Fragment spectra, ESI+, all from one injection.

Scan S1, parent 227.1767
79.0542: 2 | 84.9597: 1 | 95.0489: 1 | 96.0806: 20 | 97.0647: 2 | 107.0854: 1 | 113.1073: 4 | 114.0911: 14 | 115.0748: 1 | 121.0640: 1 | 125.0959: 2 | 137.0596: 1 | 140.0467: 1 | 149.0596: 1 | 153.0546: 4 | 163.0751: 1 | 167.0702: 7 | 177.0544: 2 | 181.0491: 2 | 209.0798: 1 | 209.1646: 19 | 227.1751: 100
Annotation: Possibly a dimer of the ion at 114.0911. Fragments with one fitting formula: 115.0748 C6H11O2+, 114.0911 C6H12NO+, 113.1073 C6H13N2+, 97.0647 C6H9O+, 96.0806 C6H10N+, 79.0542 C6H7+. Elutes at 0.8 min.

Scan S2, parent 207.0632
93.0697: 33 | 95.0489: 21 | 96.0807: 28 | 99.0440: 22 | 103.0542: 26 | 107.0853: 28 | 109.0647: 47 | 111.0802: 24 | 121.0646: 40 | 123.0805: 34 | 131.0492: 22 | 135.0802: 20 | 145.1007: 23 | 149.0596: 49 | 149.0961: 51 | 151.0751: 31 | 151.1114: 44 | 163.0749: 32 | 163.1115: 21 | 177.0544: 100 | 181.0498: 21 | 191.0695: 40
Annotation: Best ion formula, uncertain: C9H12NaO4+. Another ion of the same compound would help confirm this. Elutes at 0.8 min.

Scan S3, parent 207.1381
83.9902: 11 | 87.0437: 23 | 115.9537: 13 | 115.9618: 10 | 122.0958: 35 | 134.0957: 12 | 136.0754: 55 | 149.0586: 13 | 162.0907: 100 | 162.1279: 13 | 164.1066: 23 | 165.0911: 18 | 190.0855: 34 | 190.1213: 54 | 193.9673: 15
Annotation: Composition C13H19O2+; not identified further. A better scan would help confirm this. Much of the strong signal is not assigned to this ion. Elutes at 0.8 min.

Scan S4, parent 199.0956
93.0698: 6 C7H9+ (loss of C3H6O4) | 95.0490: 56 C6H7O+ (loss of C4H8O3) | 99.0802: 5 C6H11O+ (loss of C4H4O3) | 107.0854: 4 C8H11+ (loss of C2H4O4) | 109.0646: 13 C7H9O+ (loss of C3H6O3) | 111.0802: 9 C7H11O+ (loss of C3H4O3) | 114.0660: 28 | 123.0437: 15 C7H7O2+ (loss of C3H8O2) | 125.0229: 4 C6H5O3+ (loss of C4H10O) | 135.0797: 7 C9H11O+ (loss of CH2O2 + H2O) | 139.0753: 10 C8H11O2+ (loss of C2H4O2) | 140.0465: 100 C7H8O3+• | 145.0171: 4 | 153.0908: 14 C9H13O2+ (loss of CH2O2) | 154.0975: 4 | 155.0702: 14 C8H11O3+ (loss of C2H4O) | 159.0325: 5 | 163.0753: 4 | 173.0483: 7 | 181.0500: 5 | 181.0857: 7 C10H13O3+ (loss of H2O) | 199.0943: 12 C10H15O4+ (precursor)
Annotation: Likely formula C10H14O4 ([M+H]+, ion C10H15O4+). A better scan would help confirm this. Confidence 0.80. Elutes at 0.8 min.

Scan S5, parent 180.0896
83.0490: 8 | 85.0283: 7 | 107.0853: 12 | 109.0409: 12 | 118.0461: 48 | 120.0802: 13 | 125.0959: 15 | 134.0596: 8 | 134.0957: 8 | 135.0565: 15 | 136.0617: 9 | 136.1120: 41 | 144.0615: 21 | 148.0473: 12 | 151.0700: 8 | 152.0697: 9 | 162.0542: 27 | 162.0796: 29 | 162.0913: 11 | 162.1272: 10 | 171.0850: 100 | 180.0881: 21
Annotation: Neutral losses: H2O to 162.0796. Fragments with one fitting formula: 136.0617 C5H6N5+, 134.0957 C9H12N+, 120.0802 C8H10N+, 107.0853 C8H11+. Elutes at 0.9 min.

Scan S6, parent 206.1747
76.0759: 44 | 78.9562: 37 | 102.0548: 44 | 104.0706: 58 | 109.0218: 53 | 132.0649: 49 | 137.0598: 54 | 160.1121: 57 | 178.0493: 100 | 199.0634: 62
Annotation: Likely formula C10H23NO3 ([M+H]+, ion C10H24NO3+). Elutes at 0.9 min.

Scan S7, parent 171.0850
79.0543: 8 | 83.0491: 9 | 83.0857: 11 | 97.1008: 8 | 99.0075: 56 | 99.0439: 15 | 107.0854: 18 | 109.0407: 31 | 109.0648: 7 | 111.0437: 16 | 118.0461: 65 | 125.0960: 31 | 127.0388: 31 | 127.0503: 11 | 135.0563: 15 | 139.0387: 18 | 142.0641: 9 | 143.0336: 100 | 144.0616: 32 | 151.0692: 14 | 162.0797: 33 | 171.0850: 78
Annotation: Fragments with one fitting formula: 109.0648 C7H9O+, 107.0854 C8H11+, 97.1008 C7H13+, 83.0857 C6H11+, 83.0491 C5H7O+, 79.0543 C6H7+. Elutes at 0.9 min.

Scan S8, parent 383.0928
92.0210: 5 | 185.0422: 17 C6H10NaO5+ (loss of C9H10O5) | 221.0410: 8 C9H10NaO5+ (loss of C6H10O5) | 233.1131: 6 | 237.2808: 6 | 383.0932: 100 C15H20NaO10+ (precursor)
Annotation: Best ion formula, uncertain: C15H20NaO10+. A better scan would help confirm this. Confidence 0.87. Elutes at 0.9 min.
Possible structures for C15H20O10 [M+Na]+ (probability): COc1cc(C(=O)O)c(OC)cc1OC1OC(CO)C(O)C(O)C1O (in silico) 0.06; Glucosyringic acid, COc1cc(C(=O)O)cc(OC)c1OC1OC(CO)C(O)C(O)C1O 0.05; COc1cc(C(=O)OC2OC(CO)C(O)C(O)C2O)cc(O)c1OC 0.05; Benzoic acid + 1O, 2MeO, O-Hex, COc1cc(C(=O)OC2OC(CO)C(O)C(O)C2O)cc(OC)c1O 0.05; something else 0.79

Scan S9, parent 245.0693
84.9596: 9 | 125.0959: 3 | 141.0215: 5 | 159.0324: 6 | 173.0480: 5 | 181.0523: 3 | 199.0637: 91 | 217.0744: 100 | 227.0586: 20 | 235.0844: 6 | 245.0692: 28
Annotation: Likely metal adduct ion. Confidence 0.85. Elutes at 0.9 min.

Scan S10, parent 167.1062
79.0543: 18 C6H7+ (loss of C4H8O2) | 81.0699: 24 C6H9+ (loss of C4H6O2) | 91.0541: 18 C7H7+ (loss of C3H8O2) | 93.0697: 28 C7H9+ (loss of C3H6O2) | 95.0490: 14 C6H7O+ (loss of C4H8O) | 95.0854: 12 C7H11+ (loss of C3H4O2) | 97.0282: 13 C5H5O2+ (loss of C5H10) | 97.0647: 16 C6H9O+ (loss of C4H6O) | 107.0854: 57 C8H11+ (loss of C2H4O2) | 109.0646: 77 C7H9O+ (loss of C3H6O) | 121.0646: 40 C8H9O+ (loss of C2H6O) | 121.1009: 26 C9H13+ (loss of CH2O2) | 123.0802: 18 C8H11O+ (loss of C2H4O) | 125.0595: 42 C7H9O2+ (loss of C3H6) | 125.0958: 39 | 131.0853: 16 C10H11+ (loss of 2 H2O) | 139.0388: 13 | 139.0749: 17 C8H11O2+ (loss of C2H4) | 149.0595: 100 | 149.0959: 43 C10H13O+ (loss of H2O) | 150.0911: 15 | 167.1062: 80 C10H15O2+ (precursor)
Annotation: Composition C10H15O2+; not identified further. Confidence 1.00. Elutes at 1.0 min.

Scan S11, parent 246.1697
86.0599: 5 C4H8NO+ (loss of C8H16O3) | 99.0439: 26 C5H7O2+ (loss of C7H17NO2) | 115.0751: 14 C6H11O2+ (loss of C6H13NO2) | 116.0701: 3 | 127.0752: 10 C7H11O2+ (loss of C5H13NO2) | 128.0703: 5 C6H10NO2+ (loss of C6H14O2) | 132.0653: 4 | 170.0810: 4 | 187.0961: 100 C9H15O4+ (loss of C3H9N) | 200.0668: 14 | 214.1068: 5 | 218.0774: 14 | 228.0618: 3 | 228.1230: 7 | 246.1699: 28 C12H24NO4+ (precursor)
Annotation: Likely formula C12H24NO4 ([M]+, ion C12H24NO4+). Likely class: Organonitrogen compounds. Confidence 0.88. Elutes at 1.0 min.

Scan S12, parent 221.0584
91.0538: 2 C7H7+ (loss of C3H3ClN4) | 105.0696: 2 C8H9+ (loss of C2HClN4) | 108.0680: 6 C6H8N2+• | 119.0851: 2 | 123.0411: 2 | 133.0647: 2 | 133.1016: 2 | 135.0796: 2 | 151.1119: 2 | 159.0791: 2 | 161.0592: 5 | 161.0958: 3 | 163.0752: 3 | 175.0751: 4 | 175.1118: 2 | 179.0699: 4 | 185.0821: 21 C10H9N4+ (loss of HCl) | 186.0896: 53 C10H10N4+• | 193.0851: 2 | 203.1057: 2 | 205.0610: 2 | 221.0587: 100 C10H10ClN4+ (precursor)
Annotation: Likely formula C10H9ClN4 ([M+H]+, ion C10H10ClN4+). A better scan would help confirm this. Confidence 0.78. Elutes at 1.0 min.

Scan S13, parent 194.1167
107.0484: 2 C7H7O+ (loss of C4H9NO) | 120.0805: 1 C8H10N+ (loss of C3H6O2) | 122.0597: 2 C7H8NO+ (loss of C4H8O) | 134.1046: 1 | 135.0438: 36 C8H7O2+ (loss of C3H9N) | 136.0839: 1 | 148.0746: 5 C9H10NO+ (loss of C2H6O) | 151.0624: 2 | 166.0861: 2 C9H12NO2+ (loss of C2H4) | 176.0699: 3 | 176.1068: 5 C11H14NO+ (loss of H2O) | 176.1431: 3 | 194.1171: 100 C11H16NO2+ (precursor)
Annotation: Likely formula C11H15NO2 ([M+H]+, ion C11H16NO2+). Confidence 0.84. Elutes at 1.0 min.
Possible structures for C11H15NO2 [M+H]+ (probability): 2-phenyl-2-(propylamino)acetic acid, CCCNC(C(=O)O)c1ccccc1 0.13; 2-phenyl-2-(trimethylazaniumyl)acetate, C[N+](C)(C)C(C(=O)[O-])c1ccccc1 0.07; something else 0.80

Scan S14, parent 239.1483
89.0596: 100 C4H9O2+ (piece *CCOCCO) | 95.0485: 3 | 111.0799: 3 | 133.0856: 34 C6H13O3+ (piece *CCOCCOCCO) | 221.0793: 4 | 239.1462: 6 C10H23O6+ (precursor)
Annotation: Likely pentaethylene glycol, OCCOCCOCCOCCOCCO (C10H22O6, [M+H]+). Likely class: Organooxygen compounds. Confidence 0.87. Elutes at 1.0 min.
Possible structures for C10H22O6 [M+H]+ (probability): pentaethylene glycol, OCCOCCOCCOCCOCCO 0.87; something else 0.13

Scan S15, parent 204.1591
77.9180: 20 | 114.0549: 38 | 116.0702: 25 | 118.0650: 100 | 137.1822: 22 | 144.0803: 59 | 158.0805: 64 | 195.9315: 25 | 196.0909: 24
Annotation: Composition C10H22NO3+; not identified further. A better scan would help confirm this. Elutes at 1.1 min.

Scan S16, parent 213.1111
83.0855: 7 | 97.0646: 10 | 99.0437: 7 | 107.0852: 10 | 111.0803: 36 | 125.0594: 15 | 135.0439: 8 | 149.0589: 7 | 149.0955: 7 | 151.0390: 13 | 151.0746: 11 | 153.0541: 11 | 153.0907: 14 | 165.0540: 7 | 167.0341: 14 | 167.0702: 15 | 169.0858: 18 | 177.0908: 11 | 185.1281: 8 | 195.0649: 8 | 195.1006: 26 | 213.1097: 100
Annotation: Neutral losses: H2O to 195.1006, 2 H2O to 177.0908, C2H6O to 167.0702, C2H4O2 to 153.0907. Fragments with one fitting formula: 169.0858 C9H13O3+, 167.0702 C9H11O3+, 153.0541 C8H9O3+, 149.0955 C10H13O+, 125.0594 C7H9O2+, 111.0803 C7H11O+, 107.0852 C8H11+, 99.0437 C5H7O2+, 97.0646 C6H9O+, 83.0855 C6H11+. Elutes at 1.2 min.

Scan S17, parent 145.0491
81.0335: 6 C5H5O+ (loss of CH2O2 + H2O) | 83.0127: 3 | 84.9598: 18 | 85.0284: 11 C4H5O2+ (loss of C2H4O2) | 97.0282: 3 | 98.9864: 4 | 99.0439: 100 C5H7O2+ (loss of CH2O2) | 101.0234: 3 | 103.9554: 4 | 105.0697: 6 | 115.0535: 4 | 117.0698: 4 | 121.9659: 52 | 122.0190: 49 | 127.0387: 24 C6H7O3+ (loss of H2O) | 145.0492: 29 C6H9O4+ (precursor)
Annotation: Composition C6H9O4+; not identified further. A better scan would help confirm this. Confidence 0.98. Elutes at 1.2 min.

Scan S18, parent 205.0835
99.0436: 4 C5H7O2+ (loss of C5H7NaO) | 105.0697: 3 | 117.0695: 4 C9H9+ (loss of CH5NaO3) | 131.0847: 5 C10H11+ (loss of H3NaO3) | 135.0802: 4 C9H11O+ (loss of CH3NaO2) | 145.0640: 6 C10H9O+ (loss of H5NaO2) | 145.1009: 5 | 147.0414: 87 C7H8NaO2+ (loss of C3H6O) | 147.0797: 4 C10H11O+ (loss of H3NaO2) | 149.0230: 8 | 159.0798: 8 | 159.1160: 7 | 163.0754: 4 C10H11O2+ (loss of H3NaO) | 163.1114: 8 | 177.0898: 3 | 187.0744: 6 | 187.1120: 4 | 205.0833: 100 C10H14NaO3+ (precursor)
Annotation: Best ion formula, uncertain: C10H14NaO3+. Confidence 0.73. Elutes at 1.2 min.
Possible structures for C10H14O3 [M+Na]+ (probability): 2,2,6-trimethyl-7,7a-dihydro-3aH-1,3-benzodioxol-4-one, CC1=CC(=O)C2OC(C)(C)OC2C1 0.09; 2,2-dimethyl-4,4a,8,8a-tetrahydro-1,3-benzodioxin-5-one, CC1(C)OCC2C(=O)C=CCC2O1 0.07; 5-[(4S)-2,2-dimethyl-1,3-dioxolan-4-yl]penta-2,4-dienal, CC1(C)OCC(C=CC=CC=O)O1 0.06; 2,2,3a-trimethyl-4,7a-dihydro-1,3-benzodioxol-5-one, CC1(C)OC2C=CC(=O)CC2(C)O1 0.04; 2,2,7a-trimethyl-3a,4-dihydro-1,3-benzodioxol-5-one, CC1(C)OC2CC(=O)C=CC2(C)O1 0.03; something else 0.71

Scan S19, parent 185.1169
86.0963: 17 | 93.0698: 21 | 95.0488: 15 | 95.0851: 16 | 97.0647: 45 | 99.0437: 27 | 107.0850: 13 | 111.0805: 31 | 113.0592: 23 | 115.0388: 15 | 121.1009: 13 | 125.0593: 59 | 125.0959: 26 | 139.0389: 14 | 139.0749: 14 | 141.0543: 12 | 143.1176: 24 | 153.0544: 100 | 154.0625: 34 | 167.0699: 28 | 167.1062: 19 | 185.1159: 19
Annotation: Neutral losses: H2O to 167.1062, C2H6O to 139.0749, CH2O2 + H2O to 121.1009. Fragments with one fitting formula: 143.1176 C7H15N2O+, 141.0543 C7H9O3+, 125.0593 C7H9O2+, 121.1009 C9H13+, 115.0388 C5H7O3+, 113.0592 C6H9O2+, 111.0805 C7H11O+, 107.0850 C8H11+, 99.0437 C5H7O2+, 97.0647 C6H9O+, 95.0851 C7H11+, 95.0488 C6H7O+, 93.0698 C7H9+. Elutes at 1.2 min.

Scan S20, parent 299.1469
213.1956: 3 | 238.0426: 2 | 251.1249: 11 C12H20NaO4+ (loss of CH4O2) | 281.1356: 16 C13H22NaO5+ (loss of H2O) | 299.1458: 100 C13H24NaO6+ (precursor)
Annotation: Likely formula C13H24O6 ([M+Na]+, ion C13H24NaO6+). A better scan would help confirm this. Confidence 0.84. Elutes at 1.3 min.

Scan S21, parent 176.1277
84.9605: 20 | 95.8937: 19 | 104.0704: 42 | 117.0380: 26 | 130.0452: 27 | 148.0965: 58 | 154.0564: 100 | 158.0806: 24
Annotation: Composition C8H18NO3+; not identified further. A better scan would help confirm this. Elutes at 1.3 min.

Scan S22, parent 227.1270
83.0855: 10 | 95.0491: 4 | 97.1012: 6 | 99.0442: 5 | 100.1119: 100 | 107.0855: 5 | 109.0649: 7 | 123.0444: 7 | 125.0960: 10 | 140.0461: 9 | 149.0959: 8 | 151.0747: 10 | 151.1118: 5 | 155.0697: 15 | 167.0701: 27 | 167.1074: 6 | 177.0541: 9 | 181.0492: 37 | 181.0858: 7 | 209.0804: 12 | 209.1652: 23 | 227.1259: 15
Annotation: Likely formula C12H18O4 ([M+H]+, ion C12H19O4+). Much of the strong signal is not assigned to this ion. Elutes at 1.3 min.

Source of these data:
Organism listed for the study: Homo sapiens
Mass spectrometer: Q Exactive
Preparation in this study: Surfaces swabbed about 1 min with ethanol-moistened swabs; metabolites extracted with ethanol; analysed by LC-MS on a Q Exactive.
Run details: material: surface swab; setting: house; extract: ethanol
Study: Homechem LCMS data
Accession: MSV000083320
